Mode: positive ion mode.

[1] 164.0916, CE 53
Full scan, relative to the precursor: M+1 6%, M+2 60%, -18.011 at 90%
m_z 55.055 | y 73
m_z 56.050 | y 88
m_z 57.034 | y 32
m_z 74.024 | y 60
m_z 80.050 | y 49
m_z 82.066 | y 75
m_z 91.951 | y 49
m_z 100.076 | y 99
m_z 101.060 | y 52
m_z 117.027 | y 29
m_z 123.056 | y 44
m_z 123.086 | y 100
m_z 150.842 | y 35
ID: C6H14NO4+; most likely C6H13NO4 as [M+H]+. No structure assigned. Likely class: Carboxylic acids and derivatives. It comes off at 752 s.
Fragment ions: 101.060: C5H9O2+ loss of CH5NO2; 100.076: C5H10NO+ loss of CH2O2 + H2O; 82.066: C5H8N+ loss of CH6O4; 80.050: C5H6N+ loss of CH8O4; 74.024: C2H4NO2+ loss of C4H10O2; 57.034: C3H5O+; 56.050: C3H6N+; 55.055: C4H7+
Structure candidates for C6H13NO4 [M+H]+, most likely first: 14% 2-amino-5,6-dihydroxyhexanoic acid, NC(CCC(O)CO)C(=O)O; 13% 2-amino-6,6-dihydroxyhexanoic acid, NC(CCCC(O)O)C(=O)O; 73% not listed

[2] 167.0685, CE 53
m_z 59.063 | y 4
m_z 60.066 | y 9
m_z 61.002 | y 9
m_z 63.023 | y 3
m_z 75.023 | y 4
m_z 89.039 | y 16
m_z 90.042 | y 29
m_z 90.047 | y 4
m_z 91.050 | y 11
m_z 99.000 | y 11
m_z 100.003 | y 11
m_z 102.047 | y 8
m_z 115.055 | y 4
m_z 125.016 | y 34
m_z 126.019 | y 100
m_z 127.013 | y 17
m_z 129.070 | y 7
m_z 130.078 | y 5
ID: No confident formula. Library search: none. The spectrum may be mixed. It comes off at 183 s.

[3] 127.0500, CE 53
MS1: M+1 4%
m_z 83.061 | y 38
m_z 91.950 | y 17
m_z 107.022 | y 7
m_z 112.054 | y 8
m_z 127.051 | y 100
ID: C5H7N2O2+; most likely C5H6N2O2 as [M+H]+. No structure assigned. It comes off at 353 s.
Fragment ions: 127.051: precursor; 83.061: C4H7N2+ loss of CO2
Structure candidates for C5H6N2O2 [M+H]+, most likely first: 6% 1-methyl-imidazole-2-carboxylic acid, Cn1ccnc1C(=O)O; 4% 1-Imidazoleacetic acid, O=C(O)Cn1ccnc1; 90% not listed

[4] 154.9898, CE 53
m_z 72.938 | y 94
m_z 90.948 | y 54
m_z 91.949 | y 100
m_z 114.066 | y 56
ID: Likely inorganic or metal-containing ion. It comes off at 611 s.

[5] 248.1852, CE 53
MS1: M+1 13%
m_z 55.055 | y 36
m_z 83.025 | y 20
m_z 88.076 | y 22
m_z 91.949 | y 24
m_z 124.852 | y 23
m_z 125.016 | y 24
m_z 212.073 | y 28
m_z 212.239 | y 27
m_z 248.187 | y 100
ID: Tentative composition C12H26NO4+. It comes off at 460 s.

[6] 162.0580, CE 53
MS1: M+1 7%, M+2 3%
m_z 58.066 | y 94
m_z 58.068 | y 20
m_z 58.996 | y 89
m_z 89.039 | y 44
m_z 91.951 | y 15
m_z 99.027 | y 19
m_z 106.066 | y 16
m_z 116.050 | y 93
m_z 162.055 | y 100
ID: No confident formula. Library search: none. It comes off at 310 s.

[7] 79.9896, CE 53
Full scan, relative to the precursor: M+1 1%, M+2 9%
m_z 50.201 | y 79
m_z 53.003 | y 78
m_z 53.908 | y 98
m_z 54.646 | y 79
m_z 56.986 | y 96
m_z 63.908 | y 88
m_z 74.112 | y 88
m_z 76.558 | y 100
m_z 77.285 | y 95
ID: Likely inorganic or metal-containing ion. It comes off at 663 s.

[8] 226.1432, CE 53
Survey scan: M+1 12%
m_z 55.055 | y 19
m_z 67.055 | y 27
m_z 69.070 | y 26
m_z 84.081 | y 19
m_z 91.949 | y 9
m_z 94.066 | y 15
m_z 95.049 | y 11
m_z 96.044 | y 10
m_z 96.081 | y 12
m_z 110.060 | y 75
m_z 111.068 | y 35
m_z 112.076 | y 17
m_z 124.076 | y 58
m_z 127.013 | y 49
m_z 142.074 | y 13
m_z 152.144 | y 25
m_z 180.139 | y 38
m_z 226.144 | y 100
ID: C12H20NO3+; most likely C12H19NO3 as [M+H]+. No structure assigned. Likely class: Carboxylic acids and derivatives. It comes off at 91 s.
Fragment ions: 226.144: precursor; 180.139: C11H18NO+ loss of CH2O2; 152.144: C10H18N+ loss of C2H2O3; 124.076: C7H10NO+; 112.076: C6H10NO+; 110.060: C6H8NO+; 96.081: C6H10N+; 96.044: C5H6NO+; 95.049: C6H7O+; 94.066: C6H8N+; 84.081: C5H10N+; 69.070: C5H9+; 67.055: C5H7+; 55.055: C4H7+
Structure candidates for C12H19NO3 [M+H]+, most likely first: 10% C=CC12CCC(=O)N1C(C(C)(C)C)OC2O; 90% not listed

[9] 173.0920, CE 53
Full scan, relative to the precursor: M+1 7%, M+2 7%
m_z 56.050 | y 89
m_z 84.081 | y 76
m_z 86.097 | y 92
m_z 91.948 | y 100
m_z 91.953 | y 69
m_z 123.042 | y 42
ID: Ion formula C7H13N2O3+; adduct and structure open. It comes off at 334 s.
Fragment ions: 86.097: C5H12N+ loss of C2HNO3; 84.081: C5H10N+ loss of C2H3NO3; 56.050: C3H6N+

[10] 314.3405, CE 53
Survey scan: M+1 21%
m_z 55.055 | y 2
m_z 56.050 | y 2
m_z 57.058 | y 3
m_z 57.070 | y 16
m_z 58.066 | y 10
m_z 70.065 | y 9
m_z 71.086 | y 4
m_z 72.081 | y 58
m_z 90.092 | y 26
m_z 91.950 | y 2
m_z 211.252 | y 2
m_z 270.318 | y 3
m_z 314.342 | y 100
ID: Likely hexadecyl-(2-hydroxyethyl)-dimethylazanium, CCCCCCCCCCCCCCCC[N+](C)(C)CCO or a close isomer (C20H44NO, [M]+). It comes off at 221 s.
Fragment ions: 314.342: precursor; 90.092: C4H12NO+; 72.081: C4H10N+; 71.086: C5H11+; 70.065: C4H8N+; 58.066: C3H8N+; 57.070: C4H9+
Structure candidates for C20H44NO [M]+, most likely first: 72% hexadecyl-(2-hydroxyethyl)-dimethylazanium, CCCCCCCCCCCCCCCC[N+](C)(C)CCO; 28% not listed

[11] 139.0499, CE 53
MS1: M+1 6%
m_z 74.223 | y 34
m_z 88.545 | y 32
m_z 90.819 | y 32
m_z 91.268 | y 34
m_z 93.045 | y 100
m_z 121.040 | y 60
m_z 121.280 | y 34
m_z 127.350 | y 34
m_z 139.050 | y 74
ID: Tentatively Urocanic acid, O=C(O)C=Cc1cnc[nH]1 (C6H6N2O2, [M+H]+). It comes off at 324 s.

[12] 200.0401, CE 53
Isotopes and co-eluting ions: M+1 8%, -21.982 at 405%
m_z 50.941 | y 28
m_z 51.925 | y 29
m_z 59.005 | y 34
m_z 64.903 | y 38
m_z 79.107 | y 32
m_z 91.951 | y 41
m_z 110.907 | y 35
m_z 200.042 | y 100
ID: Likely inorganic or metal-containing ion. It comes off at 964 s.

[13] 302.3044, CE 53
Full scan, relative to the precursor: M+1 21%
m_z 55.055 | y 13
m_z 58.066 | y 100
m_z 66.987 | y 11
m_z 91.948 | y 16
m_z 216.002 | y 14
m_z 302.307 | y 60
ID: Tentative composition C18H40NO2+. It comes off at 277 s.
Fragment ions: 302.307: precursor; 58.066: C3H8N+; 55.055: C4H7+

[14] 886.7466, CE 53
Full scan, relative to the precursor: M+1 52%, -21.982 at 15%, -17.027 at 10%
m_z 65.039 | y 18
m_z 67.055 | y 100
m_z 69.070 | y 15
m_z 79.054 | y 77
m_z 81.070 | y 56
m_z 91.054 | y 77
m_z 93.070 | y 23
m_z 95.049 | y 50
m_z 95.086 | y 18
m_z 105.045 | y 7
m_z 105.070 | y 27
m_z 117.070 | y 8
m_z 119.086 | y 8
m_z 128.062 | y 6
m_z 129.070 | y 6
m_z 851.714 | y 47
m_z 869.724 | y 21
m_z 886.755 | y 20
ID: Losses from the precursor: NH3 to 869.724, H2O + NH3 to 851.714. No confident formula. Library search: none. It comes off at 53 s.

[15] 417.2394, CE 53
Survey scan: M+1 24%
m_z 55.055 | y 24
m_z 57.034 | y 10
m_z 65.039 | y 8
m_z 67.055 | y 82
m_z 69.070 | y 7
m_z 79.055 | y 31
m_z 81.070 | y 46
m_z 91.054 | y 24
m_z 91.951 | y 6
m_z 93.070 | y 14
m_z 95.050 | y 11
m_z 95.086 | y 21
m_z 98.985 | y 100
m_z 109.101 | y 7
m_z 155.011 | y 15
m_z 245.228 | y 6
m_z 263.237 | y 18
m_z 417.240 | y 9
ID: Tentative composition C21H38O6P+. It comes off at 460 s.
Fragment ions: 417.240: precursor; 263.237: C18H31O+; 245.228: C18H29+; 155.011: C3H8O5P+; 109.101: C8H13+; 98.985: H4O4P+; 95.086: C7H11+; 95.050: C6H7O+; 93.070: C7H9+; 91.054: C7H7+; 81.070: C6H9+; 79.055: C6H7+; 69.070: C5H9+; 67.055: C5H7+; 65.039: C5H5+; 57.034: C3H5O+; 55.055: C4H7+
Structure candidates for C21H37O6P [M+H]+, most likely first: 43% CPA(18:2(9Z,12Z)/0:0), CCCCCC=CCC=CCCCCCCCC(=O)OCC1COP(=O)(O)O1; 57% not listed

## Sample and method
Organism or sample type: Rattus norvegicus
Acquired on: Thermo Q Exactive Orbitrap
Time: 3 weeks treatment
Health: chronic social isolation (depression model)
Material: serum
Treatment: vehicle (saline)
Sample: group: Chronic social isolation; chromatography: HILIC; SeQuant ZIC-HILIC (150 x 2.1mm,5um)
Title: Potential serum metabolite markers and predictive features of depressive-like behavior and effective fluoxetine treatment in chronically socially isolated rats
